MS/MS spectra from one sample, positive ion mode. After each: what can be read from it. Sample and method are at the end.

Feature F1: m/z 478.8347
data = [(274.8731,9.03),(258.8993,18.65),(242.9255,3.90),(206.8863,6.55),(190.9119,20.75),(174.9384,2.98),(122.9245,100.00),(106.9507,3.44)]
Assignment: Reads as inorganic or metal-containing ion. Confidence 0.80. RT = 87 s

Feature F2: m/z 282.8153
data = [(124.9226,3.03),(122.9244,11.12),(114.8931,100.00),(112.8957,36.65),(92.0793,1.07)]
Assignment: Reads as inorganic or metal-containing ion. Confidence 0.80. RT = 88 s

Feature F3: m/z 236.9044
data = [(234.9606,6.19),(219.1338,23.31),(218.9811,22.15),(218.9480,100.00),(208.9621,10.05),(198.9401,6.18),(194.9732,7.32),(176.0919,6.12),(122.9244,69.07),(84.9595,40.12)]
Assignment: Reads as inorganic or metal-containing ion. Confidence 0.80. RT = 84 s

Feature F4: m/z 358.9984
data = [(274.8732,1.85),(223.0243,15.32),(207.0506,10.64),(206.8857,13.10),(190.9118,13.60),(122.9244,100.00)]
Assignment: Reads as inorganic or metal-containing ion. Confidence 0.80. RT = 88 s

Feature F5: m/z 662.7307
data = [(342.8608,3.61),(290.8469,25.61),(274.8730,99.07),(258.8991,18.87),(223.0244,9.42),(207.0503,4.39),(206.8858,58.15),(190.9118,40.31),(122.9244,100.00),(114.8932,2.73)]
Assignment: Reads as inorganic or metal-containing ion. Confidence 0.80. RT = 87 s

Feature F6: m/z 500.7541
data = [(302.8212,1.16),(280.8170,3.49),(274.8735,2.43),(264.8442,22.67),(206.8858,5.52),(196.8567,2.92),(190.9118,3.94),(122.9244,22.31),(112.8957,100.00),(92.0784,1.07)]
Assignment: Reads as inorganic or metal-containing ion. Confidence 0.80. RT = 89 s

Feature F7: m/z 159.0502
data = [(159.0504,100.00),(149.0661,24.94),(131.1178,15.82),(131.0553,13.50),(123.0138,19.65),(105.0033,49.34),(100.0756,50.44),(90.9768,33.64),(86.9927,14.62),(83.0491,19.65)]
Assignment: Neutral losses: CO to 131.0553. RT = 85 s

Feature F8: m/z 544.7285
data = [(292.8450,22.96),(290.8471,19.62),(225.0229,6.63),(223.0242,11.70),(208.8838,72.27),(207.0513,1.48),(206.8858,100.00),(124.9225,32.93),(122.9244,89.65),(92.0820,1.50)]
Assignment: Reads as inorganic or metal-containing ion. Confidence 0.80. RT = 87 s

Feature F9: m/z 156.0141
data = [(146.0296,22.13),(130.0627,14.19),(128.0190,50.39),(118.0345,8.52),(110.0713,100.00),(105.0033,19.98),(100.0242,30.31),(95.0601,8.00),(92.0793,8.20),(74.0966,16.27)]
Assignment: Likely magnesium adduct ion: MgC4H6NO4+. Confidence 0.60. RT = 84 s

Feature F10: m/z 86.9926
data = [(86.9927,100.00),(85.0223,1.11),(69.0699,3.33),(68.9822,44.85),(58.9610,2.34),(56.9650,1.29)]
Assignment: Reads as inorganic or metal-containing ion. Confidence 0.80. RT = 85 s

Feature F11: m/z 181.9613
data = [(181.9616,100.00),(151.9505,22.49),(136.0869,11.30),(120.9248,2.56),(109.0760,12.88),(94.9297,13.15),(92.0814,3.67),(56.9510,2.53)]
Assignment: Neutral losses: CH2O to 151.9505. RT = 88 s

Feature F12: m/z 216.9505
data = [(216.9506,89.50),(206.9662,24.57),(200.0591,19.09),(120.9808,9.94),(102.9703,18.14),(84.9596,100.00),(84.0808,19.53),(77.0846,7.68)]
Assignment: Reads as inorganic or metal-containing ion. Confidence 0.80. RT = 85 s

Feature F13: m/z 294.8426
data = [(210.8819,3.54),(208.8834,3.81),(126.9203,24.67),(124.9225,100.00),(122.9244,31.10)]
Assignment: Reads as inorganic or metal-containing ion. Confidence 0.80. RT = 87 s

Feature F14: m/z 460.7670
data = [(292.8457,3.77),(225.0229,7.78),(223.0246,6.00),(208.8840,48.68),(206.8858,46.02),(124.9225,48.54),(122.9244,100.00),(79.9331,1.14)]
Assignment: Reads as inorganic or metal-containing ion. Confidence 0.80. RT = 87 s

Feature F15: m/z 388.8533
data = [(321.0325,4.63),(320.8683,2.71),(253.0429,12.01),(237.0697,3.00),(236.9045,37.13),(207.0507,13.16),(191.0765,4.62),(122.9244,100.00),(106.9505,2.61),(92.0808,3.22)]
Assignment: Reads as inorganic or metal-containing ion. Confidence 0.80. RT = 85 s

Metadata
Organism: Homo sapiens
Extract: wet
Treatment: omnivore diet
Material: stool
Method: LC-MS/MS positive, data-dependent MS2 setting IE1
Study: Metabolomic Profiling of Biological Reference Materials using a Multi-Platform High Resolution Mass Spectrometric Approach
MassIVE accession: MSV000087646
